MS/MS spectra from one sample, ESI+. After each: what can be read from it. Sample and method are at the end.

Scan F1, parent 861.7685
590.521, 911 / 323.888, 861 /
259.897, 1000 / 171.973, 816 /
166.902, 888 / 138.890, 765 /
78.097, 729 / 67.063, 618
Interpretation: Ion formula probably C53H101N2O6+. Another ion of the same compound would help confirm this. Much of the strong signal is not assigned to this ion.

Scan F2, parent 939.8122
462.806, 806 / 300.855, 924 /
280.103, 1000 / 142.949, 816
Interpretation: Ion formula probably C59H107N2O6+. Another ion of the same compound would help confirm this. Much of the strong signal is not assigned to this ion.

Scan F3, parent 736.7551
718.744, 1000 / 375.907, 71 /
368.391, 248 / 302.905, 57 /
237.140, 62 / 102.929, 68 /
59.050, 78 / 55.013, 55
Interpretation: Precursor loses H2O to 718.744. Main product ions: 718.744 C48H96NO2+, 368.391 C24H50NO+, 59.050 C3H7O+. Probably Cer 48:0;O2, C48H97NO3, as [M+H]+.

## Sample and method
Organism: Homo sapiens
Mass spectrometer: Thermo Q Exactive Orbitrap
Sample metadata: method: positive polarity, reversed-phase C18; strain: LNCaP AI; extract: butanol-methanol (1:1); material: LNCaP AI cells; chromatography: Reversed phase; Acquity CSH C18 (100 x 2.1mm, 1.7um)
Data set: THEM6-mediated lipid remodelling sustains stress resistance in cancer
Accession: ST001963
